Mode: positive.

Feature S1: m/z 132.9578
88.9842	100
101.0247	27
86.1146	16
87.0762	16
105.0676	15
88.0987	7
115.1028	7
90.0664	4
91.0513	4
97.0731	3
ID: Likely inorganic or metal-containing ion. This scan alone may not settle the call. RT 7.9 min.

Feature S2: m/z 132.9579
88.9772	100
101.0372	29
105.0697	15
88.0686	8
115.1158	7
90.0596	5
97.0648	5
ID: Likely inorganic or metal-containing ion. This scan alone may not settle the call. RT 7.9 min.

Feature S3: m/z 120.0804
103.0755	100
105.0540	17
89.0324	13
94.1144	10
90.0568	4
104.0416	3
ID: Best ion formula, uncertain: C8H10N+. This scan alone may not settle the call. Much of the strong signal is not assigned to this ion. RT 7.9 min.

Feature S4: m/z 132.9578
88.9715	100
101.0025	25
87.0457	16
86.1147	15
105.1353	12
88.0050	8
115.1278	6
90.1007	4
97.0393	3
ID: Likely inorganic or metal-containing ion. This scan alone may not settle the call. RT 7.9 min.

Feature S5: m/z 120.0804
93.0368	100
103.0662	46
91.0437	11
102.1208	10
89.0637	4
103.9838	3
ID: Best ion formula, uncertain: C8H10N+. This scan alone may not settle the call. Much of the strong signal is not assigned to this ion. RT 7.9 min.

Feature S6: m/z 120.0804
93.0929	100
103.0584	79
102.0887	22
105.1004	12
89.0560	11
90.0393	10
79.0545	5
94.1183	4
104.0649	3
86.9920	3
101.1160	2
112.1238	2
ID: Composition C8H10N+; not identified further. This scan alone may not settle the call. Much of the strong signal is not assigned to this ion. RT 7.9 min.

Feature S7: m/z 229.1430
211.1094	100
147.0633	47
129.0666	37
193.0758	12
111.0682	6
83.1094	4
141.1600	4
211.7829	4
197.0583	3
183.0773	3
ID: Composition C12H21O4+; not identified further. This scan alone may not settle the call. Much of the strong signal is not assigned to this ion. RT 7.9 min.

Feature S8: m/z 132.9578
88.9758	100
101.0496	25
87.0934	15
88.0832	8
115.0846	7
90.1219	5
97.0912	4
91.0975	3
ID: Likely inorganic or metal-containing ion. This scan alone may not settle the call. RT 7.9 min.

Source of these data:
MS platform: LTQ Orbitrap Velos (Thermo Scientific)
Run type: pooled QC
Dataset: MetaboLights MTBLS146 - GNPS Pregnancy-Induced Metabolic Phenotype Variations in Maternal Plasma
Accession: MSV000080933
